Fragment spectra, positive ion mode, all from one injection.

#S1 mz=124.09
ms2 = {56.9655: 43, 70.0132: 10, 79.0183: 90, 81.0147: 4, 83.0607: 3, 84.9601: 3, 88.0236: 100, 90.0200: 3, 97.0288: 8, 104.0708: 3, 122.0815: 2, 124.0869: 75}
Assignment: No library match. No formula scored well. tR 568 s.

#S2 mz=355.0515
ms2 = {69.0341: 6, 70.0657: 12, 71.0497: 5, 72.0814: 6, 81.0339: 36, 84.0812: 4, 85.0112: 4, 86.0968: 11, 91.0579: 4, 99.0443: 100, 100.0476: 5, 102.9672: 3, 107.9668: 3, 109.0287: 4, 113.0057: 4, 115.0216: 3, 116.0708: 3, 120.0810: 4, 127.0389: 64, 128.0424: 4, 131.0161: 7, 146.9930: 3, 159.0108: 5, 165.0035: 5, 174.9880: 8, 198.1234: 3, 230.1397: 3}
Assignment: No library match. No formula scored well. Low-mass fragments fit 127.0389 C6H7O3+, 99.0443 C5H7O2+, 86.0968 C5H12N+, 81.0339 C5H5O+, 72.0814 C4H10N+, 70.0657 C4H8N+, 69.0341 C4H5O+. tR 559 s.

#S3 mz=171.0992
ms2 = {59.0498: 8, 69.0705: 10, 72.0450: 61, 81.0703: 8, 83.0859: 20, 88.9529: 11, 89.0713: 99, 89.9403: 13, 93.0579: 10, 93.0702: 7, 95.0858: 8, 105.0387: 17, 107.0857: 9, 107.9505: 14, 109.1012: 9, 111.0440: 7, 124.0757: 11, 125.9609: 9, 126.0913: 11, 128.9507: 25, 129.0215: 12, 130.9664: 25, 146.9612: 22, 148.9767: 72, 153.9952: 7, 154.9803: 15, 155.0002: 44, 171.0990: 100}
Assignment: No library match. No formula scored well. Low-mass fragments fit 126.0913 C7H12NO+, 124.0757 C7H10NO+, 111.0440 C6H7O2+, 59.0498 C3H7O+. tR 566 s.

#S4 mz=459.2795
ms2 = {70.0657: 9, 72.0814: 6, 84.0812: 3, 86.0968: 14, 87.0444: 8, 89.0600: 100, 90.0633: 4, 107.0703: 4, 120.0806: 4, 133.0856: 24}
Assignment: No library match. No formula scored well. Low-mass fragments fit 89.0600 C4H9O2+, 87.0444 C4H7O2+, 86.0968 C5H12N+, 72.0814 C4H10N+, 70.0657 C4H8N+. Often a marker: 89.0600 (polyethylene glycol unit); isomers are possible. tR 564 s.

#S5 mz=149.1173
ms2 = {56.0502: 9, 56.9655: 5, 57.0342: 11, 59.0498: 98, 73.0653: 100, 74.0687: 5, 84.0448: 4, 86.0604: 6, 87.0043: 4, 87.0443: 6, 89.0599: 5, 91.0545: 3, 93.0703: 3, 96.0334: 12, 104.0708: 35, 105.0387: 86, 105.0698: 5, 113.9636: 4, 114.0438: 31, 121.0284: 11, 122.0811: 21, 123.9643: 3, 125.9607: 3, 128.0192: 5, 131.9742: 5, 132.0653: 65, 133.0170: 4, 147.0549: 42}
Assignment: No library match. No formula scored well. Low-mass fragments fit 104.0708 C4H10NO2+, 89.0599 C4H9O2+, 73.0653 C4H9O+, 59.0498 C3H7O+. tR 568 s.

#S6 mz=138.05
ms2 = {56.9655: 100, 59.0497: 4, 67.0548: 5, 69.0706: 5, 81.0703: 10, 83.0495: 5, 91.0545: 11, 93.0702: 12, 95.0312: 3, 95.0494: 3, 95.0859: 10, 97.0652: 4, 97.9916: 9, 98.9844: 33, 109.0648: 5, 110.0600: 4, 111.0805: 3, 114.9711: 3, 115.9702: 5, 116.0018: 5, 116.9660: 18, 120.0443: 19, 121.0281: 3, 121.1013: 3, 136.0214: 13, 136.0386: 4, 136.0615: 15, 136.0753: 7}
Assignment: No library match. No formula scored well. Low-mass fragments fit 93.0702 C7H9+, 91.0545 C7H7+, 67.0548 C5H7+. tR 573 s.

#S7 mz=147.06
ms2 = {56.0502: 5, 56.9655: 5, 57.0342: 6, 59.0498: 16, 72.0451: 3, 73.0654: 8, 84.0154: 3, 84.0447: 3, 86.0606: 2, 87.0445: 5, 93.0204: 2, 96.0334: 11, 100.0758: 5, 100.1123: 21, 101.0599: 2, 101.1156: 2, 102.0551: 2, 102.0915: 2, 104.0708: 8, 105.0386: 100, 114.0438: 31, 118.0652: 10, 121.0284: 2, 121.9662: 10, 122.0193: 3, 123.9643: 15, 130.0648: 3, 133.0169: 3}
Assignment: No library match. No formula scored well. Low-mass fragments fit 100.0758 C5H10NO+, 73.0654 C4H9O+, 59.0498 C3H7O+. tR 567 s.

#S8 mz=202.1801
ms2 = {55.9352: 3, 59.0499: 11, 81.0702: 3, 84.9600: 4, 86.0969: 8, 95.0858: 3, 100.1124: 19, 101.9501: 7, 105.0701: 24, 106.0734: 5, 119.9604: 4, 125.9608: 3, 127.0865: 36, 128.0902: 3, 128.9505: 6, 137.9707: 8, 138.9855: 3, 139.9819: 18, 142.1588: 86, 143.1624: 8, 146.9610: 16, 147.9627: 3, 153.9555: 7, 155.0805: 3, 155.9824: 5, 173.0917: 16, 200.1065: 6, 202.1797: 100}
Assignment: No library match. No formula scored well. Low-mass fragments fit 100.1124 C6H14N+, 86.0969 C5H12N+. tR 568 s.

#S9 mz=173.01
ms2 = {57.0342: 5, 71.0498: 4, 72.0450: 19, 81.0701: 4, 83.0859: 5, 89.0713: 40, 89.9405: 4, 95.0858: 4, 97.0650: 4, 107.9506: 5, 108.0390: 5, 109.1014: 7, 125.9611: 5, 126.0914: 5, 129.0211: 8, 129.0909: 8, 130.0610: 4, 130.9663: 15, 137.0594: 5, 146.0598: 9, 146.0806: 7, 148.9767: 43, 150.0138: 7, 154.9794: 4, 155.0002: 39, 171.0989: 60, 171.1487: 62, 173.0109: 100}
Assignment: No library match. No formula scored well. Low-mass fragments fit 72.0450 C3H6NO+. tR 567 s.

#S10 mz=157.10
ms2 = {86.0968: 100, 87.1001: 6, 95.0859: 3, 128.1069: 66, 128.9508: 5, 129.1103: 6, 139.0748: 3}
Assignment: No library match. No formula scored well. tR 557 s.

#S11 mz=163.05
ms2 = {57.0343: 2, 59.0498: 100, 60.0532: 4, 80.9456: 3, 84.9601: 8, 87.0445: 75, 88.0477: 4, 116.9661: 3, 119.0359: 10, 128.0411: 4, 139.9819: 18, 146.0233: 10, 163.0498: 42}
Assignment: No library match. No formula scored well. Low-mass fragments fit 119.0359 C5H3N4+, 87.0445 C4H7O2+, 59.0498 C3H7O+. tR 570 s.

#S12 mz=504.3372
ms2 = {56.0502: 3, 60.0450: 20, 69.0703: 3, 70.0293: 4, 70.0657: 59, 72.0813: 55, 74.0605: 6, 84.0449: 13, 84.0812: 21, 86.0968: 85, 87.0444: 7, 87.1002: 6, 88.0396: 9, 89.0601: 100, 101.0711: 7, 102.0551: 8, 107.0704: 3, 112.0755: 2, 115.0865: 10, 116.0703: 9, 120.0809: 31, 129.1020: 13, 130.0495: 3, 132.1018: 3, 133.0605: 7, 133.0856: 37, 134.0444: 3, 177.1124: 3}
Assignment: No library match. No formula scored well. Low-mass fragments fit 120.0809 C8H10N+, 115.0865 C5H11N2O+, 102.0551 C4H8NO2+, 101.0711 C4H9N2O+, 89.0601 C4H9O2+, 88.0396 C3H6NO2+, 87.0444 C4H7O2+, 86.0968 C5H12N+, 84.0812 C5H10N+, 84.0449 C4H6NO+, 74.0605 C3H8NO+, 72.0813 C4H10N+, 70.0657 C4H8N+, 60.0450 C2H6NO+. Often a marker: 120.0809 (phenylalanine immonium), 89.0601 (polyethylene glycol unit), 86.0968 (leucine or isoleucine immonium); isomers are possible. tR 565 s.

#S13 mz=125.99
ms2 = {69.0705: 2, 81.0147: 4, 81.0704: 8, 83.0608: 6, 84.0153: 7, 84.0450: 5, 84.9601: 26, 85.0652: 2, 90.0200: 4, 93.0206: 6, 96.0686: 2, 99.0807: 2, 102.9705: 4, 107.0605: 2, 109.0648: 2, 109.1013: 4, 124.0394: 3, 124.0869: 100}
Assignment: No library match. No formula scored well. tR 564 s.

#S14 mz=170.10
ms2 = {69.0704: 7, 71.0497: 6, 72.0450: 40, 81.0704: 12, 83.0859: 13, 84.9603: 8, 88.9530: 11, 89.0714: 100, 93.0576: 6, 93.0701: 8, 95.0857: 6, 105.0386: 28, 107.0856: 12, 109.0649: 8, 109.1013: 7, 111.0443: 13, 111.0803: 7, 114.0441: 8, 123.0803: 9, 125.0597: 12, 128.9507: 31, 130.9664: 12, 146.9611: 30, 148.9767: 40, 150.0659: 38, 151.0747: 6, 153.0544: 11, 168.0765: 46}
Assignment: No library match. No formula scored well. Low-mass fragments fit 109.1013 C8H13+, 107.0856 C8H11+, 95.0857 C7H11+, 93.0701 C7H9+, 89.0714 C3H9N2O+, 83.0859 C6H11+, 81.0704 C6H9+, 69.0704 C5H9+. tR 559 s.

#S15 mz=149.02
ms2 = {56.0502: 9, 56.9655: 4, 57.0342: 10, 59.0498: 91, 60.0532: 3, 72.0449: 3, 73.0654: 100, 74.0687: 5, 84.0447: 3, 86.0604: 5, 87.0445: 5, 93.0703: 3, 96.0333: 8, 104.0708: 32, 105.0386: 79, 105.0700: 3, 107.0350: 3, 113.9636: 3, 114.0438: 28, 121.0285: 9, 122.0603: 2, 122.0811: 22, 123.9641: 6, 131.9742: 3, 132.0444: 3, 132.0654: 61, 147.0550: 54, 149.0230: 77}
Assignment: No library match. No formula scored well. tR 568 s.

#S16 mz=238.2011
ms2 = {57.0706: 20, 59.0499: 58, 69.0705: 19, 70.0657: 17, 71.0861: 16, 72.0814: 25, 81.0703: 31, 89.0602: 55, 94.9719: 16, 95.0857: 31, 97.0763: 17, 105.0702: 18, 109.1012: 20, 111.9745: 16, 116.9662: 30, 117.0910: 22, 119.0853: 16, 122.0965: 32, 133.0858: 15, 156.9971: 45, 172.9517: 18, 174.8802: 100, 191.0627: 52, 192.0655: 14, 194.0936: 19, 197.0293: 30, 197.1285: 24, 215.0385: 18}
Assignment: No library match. No formula scored well. Low-mass fragments fit 97.0763 C5H9N2+. tR 569 s.

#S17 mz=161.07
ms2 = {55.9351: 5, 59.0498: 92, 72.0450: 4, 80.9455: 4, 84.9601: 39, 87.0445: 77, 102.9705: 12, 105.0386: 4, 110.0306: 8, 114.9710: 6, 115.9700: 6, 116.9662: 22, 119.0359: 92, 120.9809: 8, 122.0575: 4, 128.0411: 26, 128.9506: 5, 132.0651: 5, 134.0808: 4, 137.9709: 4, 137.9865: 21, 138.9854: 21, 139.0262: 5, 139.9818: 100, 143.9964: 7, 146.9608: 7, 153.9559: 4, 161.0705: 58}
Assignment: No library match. No formula scored well. Low-mass fragments fit 119.0359 C5H3N4+, 87.0445 C4H7O2+, 59.0498 C3H7O+. tR 557 s.

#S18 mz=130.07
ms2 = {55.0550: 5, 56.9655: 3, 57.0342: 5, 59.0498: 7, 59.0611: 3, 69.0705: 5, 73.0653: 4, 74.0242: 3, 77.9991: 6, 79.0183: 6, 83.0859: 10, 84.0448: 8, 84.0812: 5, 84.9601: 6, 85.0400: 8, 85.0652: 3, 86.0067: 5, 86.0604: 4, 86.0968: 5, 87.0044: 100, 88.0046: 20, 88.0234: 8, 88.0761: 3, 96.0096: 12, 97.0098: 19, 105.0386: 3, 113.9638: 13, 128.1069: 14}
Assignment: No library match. No formula scored well. Low-mass fragments fit 83.0859 C6H11+, 69.0705 C5H9+. tR 565 s.

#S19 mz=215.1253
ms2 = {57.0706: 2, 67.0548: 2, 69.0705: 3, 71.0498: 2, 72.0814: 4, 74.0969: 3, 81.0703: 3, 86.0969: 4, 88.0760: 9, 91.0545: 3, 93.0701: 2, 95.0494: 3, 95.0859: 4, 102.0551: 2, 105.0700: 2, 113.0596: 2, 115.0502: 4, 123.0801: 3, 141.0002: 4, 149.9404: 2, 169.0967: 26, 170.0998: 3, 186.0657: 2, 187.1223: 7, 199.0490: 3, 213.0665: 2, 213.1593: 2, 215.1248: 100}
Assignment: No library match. No formula scored well. Low-mass fragments fit 86.0969 C5H12N+, 74.0969 C4H12N+. Often a marker: 86.0969 (leucine or isoleucine immonium); isomers are possible. tR 571 s.

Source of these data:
Species: Nostoc punctiforme
Instrument: Q Exactive
Study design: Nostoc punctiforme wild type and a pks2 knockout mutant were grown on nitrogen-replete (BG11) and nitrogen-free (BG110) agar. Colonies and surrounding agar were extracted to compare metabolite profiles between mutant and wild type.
Preparation in this study: Colonies and surrounding agar extracted; analysed by UPLC-MS on a Q Exactive.
Genotype: pks2 knockout
Medium: BG11 agar (with nitrogen)
Strain: ATCC 29133 (PCC 73102)
Extract: colony and surrounding agar
Study: Nostoc punctiforme ATCC 29133
